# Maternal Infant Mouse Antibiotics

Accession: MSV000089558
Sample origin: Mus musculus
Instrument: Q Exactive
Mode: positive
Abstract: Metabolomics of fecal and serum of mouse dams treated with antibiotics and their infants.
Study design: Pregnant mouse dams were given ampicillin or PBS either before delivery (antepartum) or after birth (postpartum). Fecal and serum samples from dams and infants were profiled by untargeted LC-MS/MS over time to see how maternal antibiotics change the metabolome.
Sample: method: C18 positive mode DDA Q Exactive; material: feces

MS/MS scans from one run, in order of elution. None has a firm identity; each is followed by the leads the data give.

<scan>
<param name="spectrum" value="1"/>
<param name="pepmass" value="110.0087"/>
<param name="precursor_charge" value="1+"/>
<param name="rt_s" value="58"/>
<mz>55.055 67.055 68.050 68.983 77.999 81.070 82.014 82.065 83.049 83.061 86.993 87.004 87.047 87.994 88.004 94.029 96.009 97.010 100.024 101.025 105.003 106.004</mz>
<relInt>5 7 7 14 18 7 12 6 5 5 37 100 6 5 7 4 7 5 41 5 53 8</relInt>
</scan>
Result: Likely magnesium adduct ion: MgC3H4NO2+. (p = 0.96)

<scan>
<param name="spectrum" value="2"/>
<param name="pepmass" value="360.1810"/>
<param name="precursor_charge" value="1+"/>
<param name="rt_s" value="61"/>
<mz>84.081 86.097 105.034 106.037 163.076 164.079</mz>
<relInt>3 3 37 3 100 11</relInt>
<ann>"" "" "C7H5O+" "" "C10H11O2+" ""</ann>
</scan>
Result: Tentatively Di(propylene glycol) dibenzoate, CC(COCC(C)OC(=O)c1ccccc1)OC(=O)c1ccccc1 (C20H22O5, [M+NH4]+). (p = 0.63).
Ranked candidates for C20H22O5 [M+NH4]+: 63% Di(propylene glycol) dibenzoate, CC(COCC(C)OC(=O)c1ccccc1)OC(=O)c1ccccc1; 14% 2-(2-benzoyloxypropoxy)propyl benzoate, CC(COC(=O)c1ccccc1)OCC(C)OC(=O)c1ccccc1; 6% 2-(1-benzoyloxypropan-2-yloxy)propyl benzoate, CC(COC(=O)c1ccccc1)OC(C)COC(=O)c1ccccc1; 4% 3-(3-benzoyloxypropoxy)propyl benzoate, O=C(OCCCOCCCOC(=O)c1ccccc1)c1ccccc1; 13% none of these

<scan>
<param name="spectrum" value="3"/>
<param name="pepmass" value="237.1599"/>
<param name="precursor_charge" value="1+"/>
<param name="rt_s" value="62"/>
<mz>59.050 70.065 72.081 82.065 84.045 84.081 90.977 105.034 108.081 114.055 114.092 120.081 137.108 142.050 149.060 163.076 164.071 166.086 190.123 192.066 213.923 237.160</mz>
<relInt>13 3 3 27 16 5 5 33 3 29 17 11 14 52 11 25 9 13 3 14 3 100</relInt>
<ann>"C3H7O+" "C4H8N+" "C4H10N+" "C5H8N+" "C4H6NO+" "C5H10N+" "" "C7H5O+" "C7H10N+" "C5H8NO2+" "C6H12NO+" "C8H10N+" "C8H13N2+" "" "C9H9O2+ loss of C4H12N2" "C10H11O2+ loss of C3H10N2" "C9H10NO2+ loss of C4H11N" "C9H12NO2+ loss of C4H9N" "C12H16NO+ loss of CH5NO" "" "" "C13H21N2O2+ (precursor)"</ann>
</scan>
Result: The ion is C13H21N2O2+. A better scan would help confirm this. (p = 0.96).
Ranked candidates for C13H20N2O2 [M+H]+: 13% N-(4-aminobutyl)-3-(2-hydroxyphenyl)propanamide, NCCCCNC(=O)CCc1ccccc1O; 4% N-(4-aminobutyl)-3-(4-hydroxyphenyl)propanimidic acid, NCCCCNC(=O)CCc1ccc(O)cc1; 3% NCCCCNC(=O)C(O)Cc1ccccc1 (in silico); 80% none of these
